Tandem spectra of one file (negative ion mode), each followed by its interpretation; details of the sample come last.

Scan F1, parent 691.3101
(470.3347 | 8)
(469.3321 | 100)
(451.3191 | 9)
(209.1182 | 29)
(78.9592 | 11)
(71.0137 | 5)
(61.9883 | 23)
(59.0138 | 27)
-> Fragments with one fitting formula: 71.0137 C3H3O2-, 59.0138 C2H3O2-. CE 27.5.

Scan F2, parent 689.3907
(499.3075 | 4) <C30H43O6- (loss of C8H14O5)>
(468.3229 | 5)
(467.3166 | 42) <C30H43O4->
(465.2981 | 4)
(456.3200 | 11)
(455.3165 | 81) <C29H43O4->
(437.3060 | 7) <C29H41O3->
(421.3108 | 14) <C29H41O2->
(385.2731 | 3)
(209.1186 | 5) <C12H17O3->
(101.0241 | 4) <C4H5O3->
(71.0139 | 4)
(61.9882 | 5)
(59.0138 | 100) <C2H3O2->
-> Ion formula probably C38H57O11-. (p = 0.83). CE 27.5.

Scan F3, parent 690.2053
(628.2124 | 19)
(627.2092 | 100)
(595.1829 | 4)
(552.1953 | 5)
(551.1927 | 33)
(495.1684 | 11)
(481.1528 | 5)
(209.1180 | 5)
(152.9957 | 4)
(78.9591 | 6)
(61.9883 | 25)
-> Ranked ion formulas (unconfirmed): C43H33NO6P- 0.15. CE 27.5.

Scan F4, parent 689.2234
(689.2250 | 38) <C37H37O13- precursor>
(671.2133 | 24) <C37H35O12- (loss of H2O)>
(660.2186 | 7)
(659.2132 | 46) <C36H35O12- (loss of CH2O)>
(209.1180 | 8) <C12H17O3->
(183.0301 | 20) <C8H7O5->
(169.0143 | 100) <C7H5O5->
(168.0064 | 12) <C7H4O5-•>
(139.0402 | 7) <C7H7O3->
(139.0038 | 6)
(137.0242 | 7) <C7H5O3->
(125.0245 | 76) <C6H5O3->
(123.0089 | 13)
(107.0138 | 20)
-> Ion formula probably C37H37O13-. (p = 0.69). CE 27.5.

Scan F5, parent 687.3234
(687.3223 | 100) <C33H51O15- precursor>
(489.3571 | 4)
(241.1081 | 4) <C12H17O5->
(227.1289 | 5) <C12H19O4->
(209.1181 | 58) <C12H17O3->
(197.1182 | 54) <C11H17O3->
(179.1077 | 8) <C11H15O2->
(163.1129 | 4) <C11H15O->
(161.0970 | 4) <C11H13O->
(101.0244 | 4) <C4H5O3->
(83.0503 | 5) <C5H7O->
(71.0138 | 6) <C3H3O2->
(69.0345 | 4) <C4H5O->
(59.0138 | 6) <C2H3O2->
-> Likely formula C33H52O15 ([M-H]-, ion C33H51O15-). (p = 0.86). CE 27.5.

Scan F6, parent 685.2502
(685.2476 | 39) <C35H41O14- precursor>
(265.0716 | 57) <C13H13O6->
(235.0609 | 25) <C12H11O5->
(205.0504 | 38) <C11H9O4->
(177.0556 | 18) <C10H9O3->
(166.0637 | 11) <C9H10O3-•>
(163.0401 | 58) <C9H7O3->
(162.0324 | 13) <C9H6O3-•>
(161.0607 | 32) <C10H9O2->
(161.0242 | 13) <C9H5O3->
(145.0295 | 100) <C9H5O2->
(133.0661 | 13) <C9H9O->
(119.0503 | 50) <C8H7O->
(117.0346 | 33) <C8H5O->
-> Likely formula C35H42O14 ([M-H]-, ion C35H41O14-). (p = 0.88). CE 27.5.

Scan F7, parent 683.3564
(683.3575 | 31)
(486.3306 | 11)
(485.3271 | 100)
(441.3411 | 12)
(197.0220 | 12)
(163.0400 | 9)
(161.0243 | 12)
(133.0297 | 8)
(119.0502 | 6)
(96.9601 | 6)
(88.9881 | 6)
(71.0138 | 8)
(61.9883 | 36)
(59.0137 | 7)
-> Fragments with one fitting formula: 71.0138 C3H3O2-, 59.0137 C2H3O2-. Ranked ion formulas (unconfirmed): C38H55N2O5S2- 0.28. CE 27.5.

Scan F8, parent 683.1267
(593.1297 | 39) <C30H25O13- (loss of C2H2O4)>
(521.2395 | 23)
(285.0404 | 18) <C15H9O6->
(284.0326 | 14) <C15H8O6-•>
(281.0666 | 27) <C13H13O7->
(251.0557 | 16) <C12H11O6->
(221.0455 | 14) <C11H9O5->
(179.0348 | 31) <C9H7O4->
(162.0278 | 19)
(161.0244 | 70) <C9H5O3->
(135.0453 | 35) <C8H7O2->
(133.0295 | 29) <C8H5O2->
(88.9880 | 100) <C2HO4->
(60.9931 | 18) <CHO3->
-> Ion formula probably C32H27O17-. (p = 0.68). CE 27.5.

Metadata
Study organism: Rosa multiflora
MS platform: Q Exactive
Title: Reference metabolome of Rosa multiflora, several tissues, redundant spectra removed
